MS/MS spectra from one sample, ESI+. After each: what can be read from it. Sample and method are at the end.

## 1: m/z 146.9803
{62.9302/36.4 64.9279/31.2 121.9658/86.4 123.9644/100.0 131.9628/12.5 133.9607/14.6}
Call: Likely inorganic or metal-containing ion. Confidence 0.80. Eluted at 789 s.

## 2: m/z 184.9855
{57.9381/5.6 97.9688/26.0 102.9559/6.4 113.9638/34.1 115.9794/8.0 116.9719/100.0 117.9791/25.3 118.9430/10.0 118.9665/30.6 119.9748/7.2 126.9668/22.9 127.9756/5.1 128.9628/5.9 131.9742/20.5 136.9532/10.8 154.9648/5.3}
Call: Likely inorganic or metal-containing ion. Confidence 0.80. Eluted at 796 s.

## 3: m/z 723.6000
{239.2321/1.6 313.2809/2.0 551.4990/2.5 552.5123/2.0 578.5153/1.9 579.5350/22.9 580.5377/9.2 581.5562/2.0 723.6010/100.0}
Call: Likely formula C44H80N2O4 ([M+Na]+, ion C44H80N2NaO4+). Another ion of the same compound would help confirm this. Confidence 0.72. Eluted at 576 s.
Fragment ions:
- 551.4990: C33H68NaO4+
- 578.5153: C36H68NO4+
- 723.6010: C44H80N2NaO4+ (precursor)

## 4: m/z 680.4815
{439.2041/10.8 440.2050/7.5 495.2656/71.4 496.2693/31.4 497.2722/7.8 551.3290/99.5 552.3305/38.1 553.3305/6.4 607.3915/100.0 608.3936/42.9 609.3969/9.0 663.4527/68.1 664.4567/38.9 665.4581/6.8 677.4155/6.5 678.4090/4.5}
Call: Likely Tris(2,4-di-tert-butylphenyl)phosphate, CC(C)(C)c1ccc(OP(=O)(Oc2ccc(C(C)(C)C)cc2C(C)(C)C)Oc2ccc(C(C)(C)C)cc2C(C)(C)C)c(C(C)(C)C)c1 (C42H63O4P, [M+NH4]+). Class: Organic phosphoric acids and derivatives. Confidence 0.80. Eluted at 709 s.
Fragment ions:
- 439.2041: C26H32O4P+
- 495.2656: C30H40O4P+
- 551.3290: C34H48O4P+
- 607.3915: C38H56O4P+
- 663.4527: C42H64O4P+
Possible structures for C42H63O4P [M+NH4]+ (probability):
- Tris(2,4-di-tert-butylphenyl)phosphate, CC(C)(C)c1ccc(OP(=O)(Oc2ccc(C(C)(C)C)cc2C(C)(C)C)Oc2ccc(C(C)(C)C)cc2C(C)(C)C)c(C(C)(C)C)c1 (0.80)
- not listed (0.20)

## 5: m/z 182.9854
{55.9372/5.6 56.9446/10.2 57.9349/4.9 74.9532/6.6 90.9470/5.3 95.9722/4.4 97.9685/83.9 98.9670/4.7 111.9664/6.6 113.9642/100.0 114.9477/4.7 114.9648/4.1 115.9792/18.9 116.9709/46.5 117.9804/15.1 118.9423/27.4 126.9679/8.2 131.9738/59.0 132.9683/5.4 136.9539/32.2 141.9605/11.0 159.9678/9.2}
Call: Likely inorganic or metal-containing ion. Confidence 0.80. Eluted at 801 s.

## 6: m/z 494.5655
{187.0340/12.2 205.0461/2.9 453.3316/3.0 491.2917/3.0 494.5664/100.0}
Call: Tentative composition C34H72N+. This scan alone may not settle the call. Eluted at 653 s.

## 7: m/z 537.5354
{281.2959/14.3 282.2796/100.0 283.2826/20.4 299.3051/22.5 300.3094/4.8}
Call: [M+H]+ of C34H68N2O2; a weak lead is N-[2-(hexadecanoylamino)ethyl]hexadecanamide, CCCCCCCCCCCCCCCC(=O)NCCNC(=O)CCCCCCCCCCCCCCC or something close to it. Confidence 0.68. Eluted at 719 s.
Fragment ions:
- 281.2959: C18H37N2+
- 282.2796: C18H36NO+
- 299.3051: C18H39N2O+
Possible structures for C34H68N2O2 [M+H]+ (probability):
- N-[2-(hexadecanoylamino)ethyl]hexadecanamide, CCCCCCCCCCCCCCCC(=O)NCCNC(=O)CCCCCCCCCCCCCCC (0.68)
- not listed (0.32)

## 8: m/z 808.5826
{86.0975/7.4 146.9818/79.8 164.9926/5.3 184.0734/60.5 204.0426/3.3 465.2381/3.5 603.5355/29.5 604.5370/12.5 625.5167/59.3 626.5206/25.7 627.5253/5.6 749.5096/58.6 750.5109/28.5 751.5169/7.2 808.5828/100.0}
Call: Tentative composition C44H84NNaO8P+. This scan alone may not settle the call. Confidence 0.67. Eluted at 536 s.
Fragment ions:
- 146.9818: C2H5NaO4P+
- 164.9926: C2H7NaO5P+
- 465.2381: C23H39NaO6P+
- 603.5355: C39H71O4+
- 749.5096: C41H75NaO8P+
- 808.5828: C44H84NNaO8P+ (precursor)

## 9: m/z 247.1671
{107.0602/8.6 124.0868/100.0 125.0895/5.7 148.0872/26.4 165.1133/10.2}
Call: Tentative composition C12H19N6+. Confidence 0.74. Eluted at 790 s.
Fragment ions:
- 107.0602: C6H7N2+
- 124.0868: C6H10N3+
- 148.0872: C8H10N3+
- 165.1133: C8H13N4+

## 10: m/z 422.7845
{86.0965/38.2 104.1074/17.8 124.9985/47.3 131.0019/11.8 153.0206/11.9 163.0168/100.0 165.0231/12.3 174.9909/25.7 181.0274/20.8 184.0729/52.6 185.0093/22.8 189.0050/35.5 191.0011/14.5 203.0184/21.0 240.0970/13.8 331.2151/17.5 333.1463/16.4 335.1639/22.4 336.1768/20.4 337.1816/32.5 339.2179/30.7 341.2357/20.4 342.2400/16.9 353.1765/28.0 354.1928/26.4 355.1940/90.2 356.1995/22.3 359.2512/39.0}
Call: No annotation. Eluted at 794 s.

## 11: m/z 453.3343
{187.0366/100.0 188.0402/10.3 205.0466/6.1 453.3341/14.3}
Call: Tentative composition C28H46NaO3+. Confidence 0.58. Eluted at 638 s.
Fragment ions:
- 187.0366: C9H8NaO3+
- 453.3341: C28H46NaO3+ (precursor)
Possible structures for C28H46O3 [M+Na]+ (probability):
- Cc1c(O)cc2c(c1C=O)OC(C)(CCCC(C)CCCC(C)CCCC(C)C)CC2 (0.11)
- Cc1cc(O)c(C=O)c2c1OC(C)(CCCC(C)CCCC(C)CCCC(C)C)CC2 (0.10)
- CC(=O)c1c(O)ccc2c1OC(C)(CCCC(C)CCCC(C)CCCC(C)C)CC2 (0.06)
- CC(=O)c1cc2c(cc1O)OC(C)(CCCC(C)CCCC(C)CCCC(C)C)CC2 (0.04)
- not listed (0.69)

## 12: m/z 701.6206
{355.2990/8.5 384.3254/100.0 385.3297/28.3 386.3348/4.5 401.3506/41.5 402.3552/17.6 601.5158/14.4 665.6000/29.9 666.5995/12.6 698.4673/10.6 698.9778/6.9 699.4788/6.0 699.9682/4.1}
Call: Tentative composition C44H81N2O4+. Class: Fatty Acyls. Confidence 0.67. Eluted at 577 s.
Fragment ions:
- 355.2990: C25H39O+
- 384.3254: C26H42NO+
- 401.3506: C26H45N2O+
- 601.5158: C39H69O4+
- 665.6000: C44H77N2O2+
Possible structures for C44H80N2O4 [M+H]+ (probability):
- CCCCCCC(O)CCCCCCCCCCC(=O)NCc1cccc(CNC(=O)CCCCCCCCCCC(O)CCCCCC)c1 (0.28)
- CCCCCCC(O)CCCCCCCCCCC(=O)NCc1ccc(CNC(=O)CCCCCCCCCCC(O)CCCCCC)cc1 (0.17)
- CCCCCCCC(O)CCCCCCCCCC(=O)NCc1cccc(CNC(=O)CCCCCCCCCC(O)CCCCCCC)c1 (0.03)
- not listed (0.52)

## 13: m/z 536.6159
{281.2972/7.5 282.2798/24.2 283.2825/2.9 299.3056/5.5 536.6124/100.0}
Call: Tentative composition C37H78N+. Eluted at 728 s.

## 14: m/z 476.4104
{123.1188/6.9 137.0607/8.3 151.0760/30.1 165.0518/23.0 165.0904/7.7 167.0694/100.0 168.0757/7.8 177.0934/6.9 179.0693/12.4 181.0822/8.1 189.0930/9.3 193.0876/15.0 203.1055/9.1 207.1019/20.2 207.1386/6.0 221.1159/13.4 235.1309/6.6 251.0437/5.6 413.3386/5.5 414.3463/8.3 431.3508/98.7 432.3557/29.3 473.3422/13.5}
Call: Tentative formulas, best first: C30H54NO3+ (score 0.84, explains 56%). If right, neutral C30H53NO3, [M+H]+. If C30H54NO3+: fragments: 431.3508 C28H47O3+, 221.1159 C13H17O3+, 207.1386 C13H19O2+, 207.1019 C12H15O3+, 203.1055 C13H15O2+, 179.0693 C10H11O3+, 167.0694 C9H11O3+, 165.0904 C10H13O2+, 151.0760 C9H11O2+. Mass differences fit C2H7N to 431.3508. Eluted at 639 s.

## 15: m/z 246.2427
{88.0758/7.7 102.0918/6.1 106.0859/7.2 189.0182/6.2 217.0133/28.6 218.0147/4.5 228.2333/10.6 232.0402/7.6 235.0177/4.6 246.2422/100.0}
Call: The ion is C14H32NO2+. Eluted at 303 s.

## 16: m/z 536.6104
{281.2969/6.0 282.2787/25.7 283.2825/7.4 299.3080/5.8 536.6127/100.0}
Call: Tentative composition C37H78N+. Eluted at 729 s.

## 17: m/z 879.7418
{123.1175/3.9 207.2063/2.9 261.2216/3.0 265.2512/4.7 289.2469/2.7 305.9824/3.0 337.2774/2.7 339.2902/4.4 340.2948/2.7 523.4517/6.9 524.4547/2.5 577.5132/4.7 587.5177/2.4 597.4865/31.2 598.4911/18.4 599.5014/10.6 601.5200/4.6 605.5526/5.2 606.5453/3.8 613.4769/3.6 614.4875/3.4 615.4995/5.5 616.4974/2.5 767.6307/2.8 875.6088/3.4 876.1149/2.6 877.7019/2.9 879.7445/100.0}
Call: Likely formula C57H98O6 ([M+H]+, ion C57H99O6+). Confidence 0.76. Eluted at 644 s.
Fragment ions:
- 123.1175: C9H15+
- 261.2216: C18H29O+
- 265.2512: C18H33O+
- 339.2902: C21H39O3+
- 523.4517: C36H59O2+
- 587.5177: C42H67O+
- 597.4865: C39H65O4+
- 599.5014: C39H67O4+
- 601.5200: C39H69O4+
- 605.5526: C39H73O4+
- 614.4875: C39H66O5+•
- 615.4995: C39H67O5+
- 879.7445: C57H99O6+ (precursor)

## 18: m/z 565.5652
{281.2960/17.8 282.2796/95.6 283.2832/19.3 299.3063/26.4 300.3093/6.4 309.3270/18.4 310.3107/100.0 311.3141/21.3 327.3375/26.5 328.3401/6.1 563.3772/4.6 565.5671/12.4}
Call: [M+H]+ of C36H72N2O2; a weak lead is N-[2-(hexadecanoylamino)ethyl]octadecanamide, CCCCCCCCCCCCCCCCCC(=O)NCCNC(=O)CCCCCCCCCCCCCCC or something close to it. Confidence 0.63. Eluted at 786 s.
Fragment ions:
- 281.2960: C18H37N2+
- 282.2796: C18H36NO+
- 299.3063: C18H39N2O+
- 309.3270: C20H41N2+
- 310.3107: C20H40NO+
- 327.3375: C20H43N2O+
- 565.5671: C36H73N2O2+ (precursor)
Possible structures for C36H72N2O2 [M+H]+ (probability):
- N-[2-(hexadecanoylamino)ethyl]octadecanamide, CCCCCCCCCCCCCCCCCC(=O)NCCNC(=O)CCCCCCCCCCCCCCC (0.63)
- not listed (0.37)

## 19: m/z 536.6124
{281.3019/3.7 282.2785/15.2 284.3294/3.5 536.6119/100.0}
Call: Tentative composition C37H78N+. This scan alone may not settle the call. Eluted at 759 s.

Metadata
Acquired on: maXis
Run type: blank
Method: C18 RP-UHPLC positive maXis
Study: GFOP - Food - Plate16 fruit/veg
Repository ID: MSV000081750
